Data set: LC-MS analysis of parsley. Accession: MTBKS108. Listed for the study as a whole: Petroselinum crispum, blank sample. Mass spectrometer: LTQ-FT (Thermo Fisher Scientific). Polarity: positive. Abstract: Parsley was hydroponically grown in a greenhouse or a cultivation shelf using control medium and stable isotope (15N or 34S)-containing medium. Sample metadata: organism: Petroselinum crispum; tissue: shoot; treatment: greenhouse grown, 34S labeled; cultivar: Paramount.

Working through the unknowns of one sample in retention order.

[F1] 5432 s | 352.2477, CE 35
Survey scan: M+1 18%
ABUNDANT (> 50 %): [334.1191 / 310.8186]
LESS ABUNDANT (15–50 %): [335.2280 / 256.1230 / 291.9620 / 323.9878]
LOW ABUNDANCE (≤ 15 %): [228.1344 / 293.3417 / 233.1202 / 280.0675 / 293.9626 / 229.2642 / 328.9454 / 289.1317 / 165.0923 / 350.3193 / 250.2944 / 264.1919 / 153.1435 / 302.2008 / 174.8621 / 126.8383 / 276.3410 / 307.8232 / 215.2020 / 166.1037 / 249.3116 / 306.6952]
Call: Tentative composition C20H34NO4+. This scan alone may not settle the call. Some main peaks are unassigned, so the spectrum may be mixed.

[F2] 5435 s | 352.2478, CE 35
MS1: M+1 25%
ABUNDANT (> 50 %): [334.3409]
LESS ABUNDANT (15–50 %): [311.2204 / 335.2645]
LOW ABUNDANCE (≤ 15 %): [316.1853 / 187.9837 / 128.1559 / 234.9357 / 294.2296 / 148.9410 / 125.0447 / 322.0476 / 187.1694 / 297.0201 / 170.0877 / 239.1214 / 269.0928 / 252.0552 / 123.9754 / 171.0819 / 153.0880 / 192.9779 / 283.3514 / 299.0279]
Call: Tentative composition C20H34NO4+. This scan alone may not settle the call. Some main peaks are unassigned, so the spectrum may be mixed.

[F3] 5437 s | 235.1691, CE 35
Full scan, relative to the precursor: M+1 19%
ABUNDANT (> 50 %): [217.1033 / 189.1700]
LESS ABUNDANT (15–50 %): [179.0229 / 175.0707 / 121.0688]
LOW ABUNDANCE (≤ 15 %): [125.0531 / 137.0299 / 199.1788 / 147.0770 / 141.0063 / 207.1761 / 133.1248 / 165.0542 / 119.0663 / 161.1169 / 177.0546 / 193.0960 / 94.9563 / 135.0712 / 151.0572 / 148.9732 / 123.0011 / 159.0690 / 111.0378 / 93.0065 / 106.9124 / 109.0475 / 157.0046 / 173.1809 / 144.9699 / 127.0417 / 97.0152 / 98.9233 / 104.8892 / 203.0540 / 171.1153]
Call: Composition C15H23O2+; not identified further. This scan alone may not settle the call. Some main peaks are unassigned, so the spectrum may be mixed.

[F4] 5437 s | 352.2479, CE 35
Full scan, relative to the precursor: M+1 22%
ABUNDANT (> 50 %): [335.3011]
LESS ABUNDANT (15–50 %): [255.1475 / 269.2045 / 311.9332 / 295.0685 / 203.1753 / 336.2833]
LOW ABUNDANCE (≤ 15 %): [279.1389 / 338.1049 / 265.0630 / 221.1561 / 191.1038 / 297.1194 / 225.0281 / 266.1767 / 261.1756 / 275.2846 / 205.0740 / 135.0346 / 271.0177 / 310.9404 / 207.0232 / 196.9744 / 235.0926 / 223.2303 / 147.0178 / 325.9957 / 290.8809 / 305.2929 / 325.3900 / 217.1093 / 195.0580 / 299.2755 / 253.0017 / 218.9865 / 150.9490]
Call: Tentative composition C20H34NO4+. Some main peaks are unassigned, so the spectrum may be mixed.

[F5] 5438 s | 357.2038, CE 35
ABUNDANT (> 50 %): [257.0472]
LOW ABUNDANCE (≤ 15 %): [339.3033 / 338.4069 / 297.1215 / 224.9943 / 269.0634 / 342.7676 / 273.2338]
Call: Tentative composition C20H30NaO4+. Another ion of the same compound would help confirm this. Some main peaks are unassigned, so the spectrum may be mixed. The spectrum may be mixed.

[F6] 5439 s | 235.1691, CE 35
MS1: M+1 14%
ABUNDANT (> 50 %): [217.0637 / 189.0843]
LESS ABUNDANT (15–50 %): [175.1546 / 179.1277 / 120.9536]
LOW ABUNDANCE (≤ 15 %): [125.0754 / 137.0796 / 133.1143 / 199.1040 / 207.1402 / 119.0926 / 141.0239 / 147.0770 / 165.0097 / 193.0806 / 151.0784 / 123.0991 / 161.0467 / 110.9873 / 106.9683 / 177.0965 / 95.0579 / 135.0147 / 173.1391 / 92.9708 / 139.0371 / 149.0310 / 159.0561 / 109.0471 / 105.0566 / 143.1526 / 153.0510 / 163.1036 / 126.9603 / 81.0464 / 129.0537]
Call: Composition C15H23O2+; not identified further. This scan alone may not settle the call. Some main peaks are unassigned, so the spectrum may be mixed.

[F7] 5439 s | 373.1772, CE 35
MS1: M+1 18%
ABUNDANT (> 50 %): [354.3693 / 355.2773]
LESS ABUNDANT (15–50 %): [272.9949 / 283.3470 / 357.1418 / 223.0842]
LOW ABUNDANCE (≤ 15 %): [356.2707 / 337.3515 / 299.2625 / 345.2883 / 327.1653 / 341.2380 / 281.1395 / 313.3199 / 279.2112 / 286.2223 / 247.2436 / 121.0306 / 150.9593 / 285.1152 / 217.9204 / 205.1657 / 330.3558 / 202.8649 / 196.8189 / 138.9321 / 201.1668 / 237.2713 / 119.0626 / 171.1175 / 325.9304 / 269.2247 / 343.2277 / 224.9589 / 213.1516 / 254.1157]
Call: Tentative composition C20H30KO4+. Another ion of the same compound would help confirm this. Some main peaks are unassigned, so the spectrum may be mixed.

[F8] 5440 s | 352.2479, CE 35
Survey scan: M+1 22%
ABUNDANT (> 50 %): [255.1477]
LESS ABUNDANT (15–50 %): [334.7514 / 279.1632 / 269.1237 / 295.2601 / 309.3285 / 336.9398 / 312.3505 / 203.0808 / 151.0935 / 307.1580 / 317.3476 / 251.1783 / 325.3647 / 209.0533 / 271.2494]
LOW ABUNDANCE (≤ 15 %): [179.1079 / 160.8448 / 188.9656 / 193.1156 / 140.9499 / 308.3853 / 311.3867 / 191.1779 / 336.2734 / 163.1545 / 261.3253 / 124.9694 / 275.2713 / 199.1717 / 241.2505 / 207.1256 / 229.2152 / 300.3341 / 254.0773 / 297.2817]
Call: Tentative composition C20H34NO4+. Some main peaks are unassigned, so the spectrum may be mixed.

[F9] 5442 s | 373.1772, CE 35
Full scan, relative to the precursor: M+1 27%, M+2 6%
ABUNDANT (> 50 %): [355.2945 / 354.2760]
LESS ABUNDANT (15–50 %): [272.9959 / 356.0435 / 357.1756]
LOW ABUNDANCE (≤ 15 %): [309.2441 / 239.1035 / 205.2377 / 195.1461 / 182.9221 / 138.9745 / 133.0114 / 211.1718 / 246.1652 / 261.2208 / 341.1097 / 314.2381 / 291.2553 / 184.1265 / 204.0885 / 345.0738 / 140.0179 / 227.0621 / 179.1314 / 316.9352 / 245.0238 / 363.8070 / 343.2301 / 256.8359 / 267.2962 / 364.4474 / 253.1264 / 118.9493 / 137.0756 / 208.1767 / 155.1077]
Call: Tentative composition C20H30KO4+. Another ion of the same compound would help confirm this. Some main peaks are unassigned, so the spectrum may be mixed.

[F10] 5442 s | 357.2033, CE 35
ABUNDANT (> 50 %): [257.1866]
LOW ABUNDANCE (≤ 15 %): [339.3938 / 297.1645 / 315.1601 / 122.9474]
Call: Tentative composition C20H30NaO4+. Another ion of the same compound would help confirm this. The spectrum may be mixed.
Peaks:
- 257.1866: C16H26NaO+ (loss of C4H4O3)

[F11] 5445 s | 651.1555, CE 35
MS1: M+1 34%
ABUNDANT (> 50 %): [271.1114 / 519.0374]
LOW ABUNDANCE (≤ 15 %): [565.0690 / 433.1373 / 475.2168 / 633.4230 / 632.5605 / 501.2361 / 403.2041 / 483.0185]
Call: Composition C29H31O17+; not identified further. This scan alone may not settle the call.
Peaks:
- 271.1114: C20H15O+

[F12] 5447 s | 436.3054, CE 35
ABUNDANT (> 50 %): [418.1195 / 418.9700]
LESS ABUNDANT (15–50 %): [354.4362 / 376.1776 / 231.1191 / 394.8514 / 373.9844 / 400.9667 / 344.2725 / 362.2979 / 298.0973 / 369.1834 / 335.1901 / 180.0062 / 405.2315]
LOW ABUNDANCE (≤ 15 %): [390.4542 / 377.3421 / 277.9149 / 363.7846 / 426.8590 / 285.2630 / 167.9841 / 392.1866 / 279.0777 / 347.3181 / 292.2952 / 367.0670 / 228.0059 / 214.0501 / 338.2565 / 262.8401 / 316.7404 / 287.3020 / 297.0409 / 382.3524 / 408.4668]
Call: Tentative composition C25H42NO5+. Some main peaks are unassigned, so the spectrum may be mixed.

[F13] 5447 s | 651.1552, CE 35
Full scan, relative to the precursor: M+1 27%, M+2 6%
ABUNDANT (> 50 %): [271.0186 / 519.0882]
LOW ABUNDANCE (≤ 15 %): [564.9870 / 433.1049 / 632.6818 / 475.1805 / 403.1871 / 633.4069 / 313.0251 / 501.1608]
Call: Composition C29H31O17+; not identified further. This scan alone may not settle the call. Some main peaks are unassigned, so the spectrum may be mixed.

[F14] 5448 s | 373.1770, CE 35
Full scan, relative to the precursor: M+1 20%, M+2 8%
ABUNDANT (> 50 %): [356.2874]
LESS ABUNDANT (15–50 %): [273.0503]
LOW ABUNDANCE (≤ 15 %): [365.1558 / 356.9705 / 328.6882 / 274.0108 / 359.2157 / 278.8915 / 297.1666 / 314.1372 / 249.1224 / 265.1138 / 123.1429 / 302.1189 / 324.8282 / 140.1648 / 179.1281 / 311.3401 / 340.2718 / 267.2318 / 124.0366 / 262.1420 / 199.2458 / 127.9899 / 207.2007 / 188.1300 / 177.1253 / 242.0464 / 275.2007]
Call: Tentative composition C20H30KO4+. Another ion of the same compound would help confirm this. Some main peaks are unassigned, so the spectrum may be mixed.

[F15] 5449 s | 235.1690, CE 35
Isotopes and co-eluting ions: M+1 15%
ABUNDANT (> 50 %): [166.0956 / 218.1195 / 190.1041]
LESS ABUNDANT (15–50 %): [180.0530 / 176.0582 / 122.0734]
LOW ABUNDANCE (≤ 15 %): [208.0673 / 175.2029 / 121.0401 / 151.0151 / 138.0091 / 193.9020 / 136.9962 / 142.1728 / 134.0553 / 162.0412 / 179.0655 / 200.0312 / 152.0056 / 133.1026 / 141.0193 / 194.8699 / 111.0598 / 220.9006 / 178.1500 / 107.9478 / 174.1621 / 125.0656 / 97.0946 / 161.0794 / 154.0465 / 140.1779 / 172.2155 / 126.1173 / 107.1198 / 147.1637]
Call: Tentative composition C15H23O2+. Some main peaks are unassigned, so the spectrum may be mixed.

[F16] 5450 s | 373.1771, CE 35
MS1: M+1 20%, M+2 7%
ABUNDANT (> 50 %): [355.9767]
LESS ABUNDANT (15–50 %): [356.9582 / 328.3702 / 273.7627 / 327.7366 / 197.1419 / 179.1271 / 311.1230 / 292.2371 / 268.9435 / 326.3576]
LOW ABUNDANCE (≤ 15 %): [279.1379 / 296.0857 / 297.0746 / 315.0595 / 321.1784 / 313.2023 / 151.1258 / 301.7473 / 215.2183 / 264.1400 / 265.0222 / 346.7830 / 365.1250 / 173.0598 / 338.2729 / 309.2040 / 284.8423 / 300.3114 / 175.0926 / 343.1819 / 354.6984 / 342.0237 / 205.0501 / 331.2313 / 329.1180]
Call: Tentative composition C20H30KO4+. Another ion of the same compound would help confirm this. Some main peaks are unassigned, so the spectrum may be mixed.
